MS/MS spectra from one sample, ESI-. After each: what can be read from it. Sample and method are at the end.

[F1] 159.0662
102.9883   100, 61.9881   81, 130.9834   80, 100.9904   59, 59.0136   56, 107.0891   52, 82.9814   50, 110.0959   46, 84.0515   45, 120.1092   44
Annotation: Tentative composition C7H11O4-. A better scan would help confirm this. Much of the strong signal is not assigned to this ion. tR 0.2 min. CE 35.

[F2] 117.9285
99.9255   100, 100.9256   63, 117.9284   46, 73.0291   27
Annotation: Likely inorganic or metal-containing ion. tR 0.2 min. CE 35.

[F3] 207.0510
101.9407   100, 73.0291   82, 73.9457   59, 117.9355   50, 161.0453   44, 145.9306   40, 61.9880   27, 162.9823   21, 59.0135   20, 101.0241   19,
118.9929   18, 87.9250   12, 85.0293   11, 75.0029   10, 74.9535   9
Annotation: The ion is C7H11O7-. Much of the strong signal is not assigned to this ion. tR 0.2 min. CE 35.

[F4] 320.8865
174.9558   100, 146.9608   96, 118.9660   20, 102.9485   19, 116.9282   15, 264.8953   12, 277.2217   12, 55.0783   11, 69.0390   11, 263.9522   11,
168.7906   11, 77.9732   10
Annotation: Likely inorganic or metal-containing ion. tR 0.2 min. CE 35.

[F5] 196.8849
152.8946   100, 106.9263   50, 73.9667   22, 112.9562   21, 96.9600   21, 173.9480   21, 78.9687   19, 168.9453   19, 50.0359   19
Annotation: Likely inorganic or metal-containing ion. tR 0.2 min. CE 35.

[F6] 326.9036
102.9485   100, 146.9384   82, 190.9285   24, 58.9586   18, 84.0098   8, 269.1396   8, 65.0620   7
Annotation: Likely inorganic or metal-containing ion. tR 0.2 min. CE 35.

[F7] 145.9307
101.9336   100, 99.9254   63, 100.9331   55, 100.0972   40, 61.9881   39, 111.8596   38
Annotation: Likely inorganic or metal-containing ion. tR 0.2 min. CE 35.

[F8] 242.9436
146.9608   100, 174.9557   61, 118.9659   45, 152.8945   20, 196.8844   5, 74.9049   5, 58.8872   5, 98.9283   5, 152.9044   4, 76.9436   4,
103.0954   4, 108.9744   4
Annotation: Likely inorganic or metal-containing ion. tR 0.2 min. CE 35.

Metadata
Species: Homo sapiens
Instrument: Thermo Fusion Tribrid Orbitrap
Run details: treatment: none (non-IBD control); clinical group: non-IBD control; material: colon biopsy; sample source: Biopsy; factor: Control; chromatography: Reversed phase; ACQUITY UPLC CSH C18 (100 x 1 mm, 1.7 um)
Study: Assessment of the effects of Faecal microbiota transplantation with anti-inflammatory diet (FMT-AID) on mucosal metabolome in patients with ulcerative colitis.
